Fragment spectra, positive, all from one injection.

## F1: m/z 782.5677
- (69.0703, 42) <C5H9+>
- (81.0704, 42) <C6H9+>
- (83.0857, 42) <C6H11+>
- (86.0967, 486) <C5H12N+>
- (95.0855, 49) <C7H11+>
- (146.9820, 999) <C2H5NaO4P+>
- (184.0736, 367)
- (599.5009, 199) <C37H68NaO4+>
ID: C42H82NNaO8P+; most likely C42H82NO8P as [M+Na]+. No structure assigned. Likely class: Glycerophospholipids. Confidence 0.72. tR 471 s.

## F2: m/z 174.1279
- (72.9373, 15)
- (88.0216, 22)
- (90.9478, 19)
- (107.9502, 11)
- (118.0653, 80) <C8H8N+ (C4H8 lost)>
- (125.9605, 13)
- (130.0655, 17) <C9H8N+ (C3H8 lost)>
- (130.9663, 56)
- (132.0810, 218) <C9H10N+ (C3H6 lost)>
- (132.9579, 20)
- (139.1235, 14)
- (144.0812, 19) <C10H10N+ (C2H6 lost)>
- (145.0886, 20)
- (148.9771, 106)
- (150.9696, 22)
- (151.9381, 45)
- (155.9742, 15)
- (158.0964, 18) <C11H12N+ (CH4 lost)>
- (159.1042, 68) <C11H13N+•>
- (174.1279, 999) <C12H16N+ precursor>
ID: Likely 2,2,4-Trimethyl-1,2-dihydroquinoline, CC1=CC(C)(C)Nc2ccccc21 (C12H15N, [M+H]+). Confidence 0.78. tR 730 s.
Ranked candidates for C12H15N [M+H]+: 2,2,4-Trimethyl-1,2-dihydroquinoline, CC1=CC(C)(C)Nc2ccccc21: 0.78 | other: 0.22

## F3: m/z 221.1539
- (57.0703, 102) <C4H9+>
- (67.0544, 88) <C5H7+>
- (81.0701, 142) <C6H9+>
- (91.0545, 90) <C7H7+>
- (93.0699, 114) <C7H9+>
- (95.0855, 112) <C7H11+>
- (107.0861, 88) <C8H11+>
- (119.0858, 146) <C9H11+>
- (121.0646, 159) <C8H9O+>
- (121.1011, 76) <C9H13+>
- (122.1628, 74)
- (138.9594, 129)
- (156.9699, 604)
- (161.1328, 395) <C12H17+ (C2H4O2 lost)>
- (175.1481, 121) <C13H19+ (CH2O2 lost)>
- (193.1589, 103) <C13H21O+ (CO lost)>
- (203.1435, 280) <C14H19O+ (H2O lost)>
- (218.1475, 91)
- (221.1536, 999) <C14H21O2+ precursor>
ID: The ion is C14H21O2+. Confidence 1.00. tR 461 s.
Ranked candidates for C14H20O2 [M+H]+: C=C1CCCC2(C)CC3OC(=O)CC3CC12: 0.10 | 3a-cyclohexyl-3,4,5,7a-tetrahydro-1-benzofuran-2-one, O=C1CC2(C3CCCCC3)CCC=CC2O1: 0.10 | 5-[3-(2-bicyclo[2.2.1]hept-5-enyl)propyl]oxolan-2-one, O=C1CCC(CCCC2CC3C=CC2C3)O1: 0.04 | O=C1CC2(CC3CCC2C3)C2(CCCC2)O1: 0.03 | other: 0.73

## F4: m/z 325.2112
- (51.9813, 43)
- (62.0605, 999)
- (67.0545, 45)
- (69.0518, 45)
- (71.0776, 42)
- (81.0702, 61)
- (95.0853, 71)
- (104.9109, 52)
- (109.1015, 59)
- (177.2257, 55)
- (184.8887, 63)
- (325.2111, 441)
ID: By mass alone: 109.1015 C8H13+, 95.0853 C7H11+, 81.0702 C6H9+, 62.0605 C2H8NO+. Ranked ion formulas (unconfirmed): C17H29N2O4+ (score 0.24, explains 59%). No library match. tR 467 s.

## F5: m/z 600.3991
- (53.9330, 47)
- (59.0495, 141) <C3H7O+>
- (65.0433, 52)
- (86.0968, 155) <C5H12N+>
- (104.1073, 999) <C5H14NO+>
- (146.9821, 92) <C2H5NaO4P+>
- (216.8116, 57)
- (237.2756, 69)
- (451.9136, 77)
- (541.3308, 80)
ID: C30H60NNaO7P+; most likely C30H60NO7P as [M+Na]+. No structure assigned. Likely class: Glycerophospholipids. Confidence 0.95. tR 457 s.

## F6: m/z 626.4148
- (65.9442, 45)
- (86.0968, 256) <C5H12N+>
- (104.1072, 999) <C5H14NO+>
- (127.9314, 59)
- (146.9823, 116) <C2H5NaO4P+>
- (219.1129, 53) <C8H21NaO3P+>
- (233.7571, 58)
- (251.0667, 58) <C7H17NaO6P+>
- (269.0179, 74)
- (311.8327, 58)
- (431.9824, 61)
- (559.6663, 62)
- (567.3451, 272) <C29H53NaO7P+ (C3H9N lost)>
- (585.1691, 76)
ID: Ion formula probably C32H62NNaO7P+. Likely class: Glycerophospholipids. Confidence 0.67. tR 464 s.

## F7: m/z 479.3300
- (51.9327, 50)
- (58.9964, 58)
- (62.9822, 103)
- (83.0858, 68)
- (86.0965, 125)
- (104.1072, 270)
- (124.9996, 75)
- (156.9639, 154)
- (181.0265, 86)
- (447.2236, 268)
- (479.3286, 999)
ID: By mass alone: 104.1072 C5H14NO+, 86.0965 C5H12N+, 83.0858 C6H11+. Possible markers: 104.1072 (choline), 86.0965 (leucine or isoleucine immonium). No formula scored well. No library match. tR 472 s.

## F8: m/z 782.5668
- (57.0703, 78) <C4H9+>
- (59.0497, 286) <C3H7O+>
- (69.0704, 82) <C5H9+>
- (83.0857, 52) <C6H11+>
- (86.0966, 375) <C5H12N+>
- (95.0857, 63) <C7H11+>
- (99.0807, 51) <C6H11O+>
- (117.0908, 53) <C6H13O2+>
- (146.9821, 999) <C2H5NaO4P+>
- (184.0739, 496)
- (262.1711, 55)
- (283.1096, 45)
- (312.6717, 50)
- (452.3593, 56)
- (473.2081, 49)
- (485.4482, 71)
- (494.3171, 54)
- (530.6472, 48)
- (599.5053, 65) <C39H67O4+>
ID: Likely the lipid PC 34:1 (C42H82NO8P, [M+Na]+). Confidence 0.76. tR 501 s.

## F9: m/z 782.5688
- (55.0550, 62) <C4H7+>
- (86.0965, 504) <C5H12N+>
- (91.9256, 77)
- (113.0409, 75)
- (135.9432, 62)
- (146.9820, 999) <C2H5NaO4P+>
- (175.2198, 62)
- (181.9209, 63)
- (184.0738, 338)
- (250.8082, 67)
- (368.2549, 63)
- (421.6546, 76)
- (512.4482, 68)
- (599.5007, 108) <C37H68NaO4+>
- (622.1353, 79)
- (764.9817, 76)
ID: Likely the lipid PC 34:1 (C42H82NO8P, [M+Na]+). Confidence 0.76. tR 441 s.

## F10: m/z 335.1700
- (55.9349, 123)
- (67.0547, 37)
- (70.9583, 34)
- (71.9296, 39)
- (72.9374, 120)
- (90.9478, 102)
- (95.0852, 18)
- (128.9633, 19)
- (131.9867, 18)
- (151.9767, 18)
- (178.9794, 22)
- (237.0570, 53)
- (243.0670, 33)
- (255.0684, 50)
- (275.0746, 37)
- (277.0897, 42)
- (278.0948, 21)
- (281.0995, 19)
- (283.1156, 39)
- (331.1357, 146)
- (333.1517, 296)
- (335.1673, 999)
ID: By mass alone: 95.0852 C7H11+, 67.0547 C5H7+. No formula scored well. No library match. tR 465 s.

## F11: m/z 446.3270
- (98.9851, 52)
- (103.9325, 48)
- (136.0759, 999) <C8H10NO+>
- (139.9415, 47)
- (147.0445, 54) <C9H7O2+>
- (155.0105, 98)
- (156.0873, 53)
- (163.8029, 45)
- (165.0553, 447) <C9H9O3+>
- (182.0361, 56)
- (182.0811, 681) <C9H12NO3+>
- (183.0411, 68)
- (186.9686, 61)
- (199.8276, 59)
- (251.1786, 50)
- (290.8431, 52)
- (415.0166, 54)
ID: The ion is C27H44NO4+. Likely class: Carboxylic acids and derivatives. A better scan would help confirm this. Confidence 0.96. tR 443 s.

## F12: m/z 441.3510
- (56.0501, 255) <C3H6N+>
- (61.0111, 52) <C2H5S+>
- (95.0857, 42) <C7H11+>
- (104.0530, 999) <C4H10NS+>
- (128.1072, 392) <C7H14NO+>
- (151.0758, 96) <C9H11O2+>
- (231.1526, 158) <C11H23N2OS+>
- (393.3470, 42) <C24H45N2O2+ (CH4S lost)>
- (441.3515, 628) <C25H49N2O2S+ precursor>
ID: Ion formula probably C25H49N2O2S+. Another ion of the same compound would help confirm this. Confidence 0.84. tR 445 s.

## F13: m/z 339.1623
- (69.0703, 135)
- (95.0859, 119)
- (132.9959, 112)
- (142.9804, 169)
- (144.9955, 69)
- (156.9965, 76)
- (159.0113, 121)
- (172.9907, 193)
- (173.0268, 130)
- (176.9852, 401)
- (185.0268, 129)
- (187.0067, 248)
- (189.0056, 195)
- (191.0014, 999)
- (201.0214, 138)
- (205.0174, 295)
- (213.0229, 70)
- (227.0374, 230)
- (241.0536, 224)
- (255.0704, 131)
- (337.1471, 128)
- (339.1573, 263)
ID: By mass alone: 95.0859 C7H11+, 69.0703 C5H9+. No formula scored well. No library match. tR 465 s.

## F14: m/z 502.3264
- (71.0258, 42)
- (86.0966, 291) <C5H12N+>
- (104.1071, 999) <C5H14NO+>
- (443.2549, 618) <C21H41NaO6P+ (C3H9N lost)>
ID: C24H50NNaO6P+; most likely C24H50NO6P as [M+Na]+. No structure assigned. Likely class: Glycerophospholipids. Confidence 1.00. tR 491 s.

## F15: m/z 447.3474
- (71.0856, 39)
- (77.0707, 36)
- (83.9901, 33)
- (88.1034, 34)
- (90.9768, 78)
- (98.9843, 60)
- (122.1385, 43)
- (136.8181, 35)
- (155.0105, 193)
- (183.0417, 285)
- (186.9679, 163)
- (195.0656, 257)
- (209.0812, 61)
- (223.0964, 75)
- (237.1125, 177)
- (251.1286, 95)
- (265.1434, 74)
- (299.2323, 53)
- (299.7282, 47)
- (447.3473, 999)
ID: Ion formula probably C28H47O4+. A better scan would help confirm this. tR 458 s.

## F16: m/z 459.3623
- (55.0548, 75) <C4H7+>
- (56.0501, 295) <C3H6N+>
- (83.0857, 159) <C6H11+>
- (100.1123, 68) <C6H14N+>
- (104.0530, 931) <C4H10NS+>
- (118.1228, 999) <C6H16NO+>
- (128.1070, 184) <C7H14NO+>
- (231.1531, 72) <C11H23N2OS+>
- (323.1956, 44)
- (441.3528, 591) <C25H49N2O2S+ (H2O lost)>
- (442.3578, 43)
ID: C25H51N2O3S+; most likely C25H50N2O3S as [M+H]+. No structure assigned. Likely class: Carboxylic acids and derivatives. Confidence 0.86. tR 444 s.
Ranked candidates for C25H50N2O3S [M+H]+: CCCCCCCCCCCCCC(=O)NC(CCSC)C(=O)NC(CO)CC(C)C (in silico): 0.10 | other: 0.90

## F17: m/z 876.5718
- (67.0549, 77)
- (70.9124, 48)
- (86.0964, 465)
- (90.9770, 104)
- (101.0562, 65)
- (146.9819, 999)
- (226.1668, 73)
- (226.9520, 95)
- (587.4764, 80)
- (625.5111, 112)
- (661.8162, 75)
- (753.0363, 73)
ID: By mass alone: 86.0964 C5H12N+, 67.0549 C5H7+. Possible markers: 86.0964 (leucine or isoleucine immonium). No formula scored well. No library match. tR 708 s.

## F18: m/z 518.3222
- (86.0968, 91) <C5H12N+>
- (104.1072, 999) <C5H14NO+>
- (120.9252, 62)
- (146.9822, 245) <C2H5NaO4P+>
- (193.8947, 97)
- (280.9083, 62)
- (314.7908, 78)
- (336.8807, 80)
- (459.2486, 488) <C21H41NaO7P+ (C3H9N lost)>
- (482.5125, 64)
- (510.1765, 69)
ID: Likely the lipid LPC 16:0 (C24H50NO7P, [M+Na]+). Confidence 0.71. tR 508 s.

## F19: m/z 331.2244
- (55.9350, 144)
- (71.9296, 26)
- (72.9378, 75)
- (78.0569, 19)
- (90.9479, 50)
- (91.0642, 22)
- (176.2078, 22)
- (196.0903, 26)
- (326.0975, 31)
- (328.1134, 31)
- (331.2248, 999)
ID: Ion formula probably C19H32NaO3+. Another ion of the same compound would help confirm this. tR 441 s.

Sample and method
Species: Mus musculus
Acquired on: Q Exactive
Preparation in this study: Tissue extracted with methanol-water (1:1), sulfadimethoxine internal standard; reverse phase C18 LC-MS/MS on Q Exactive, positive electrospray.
Material: colon
Method: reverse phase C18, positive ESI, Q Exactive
Extract: methanol-water (1:1)
Dataset: ABX 3D Mouse Plates 1-16
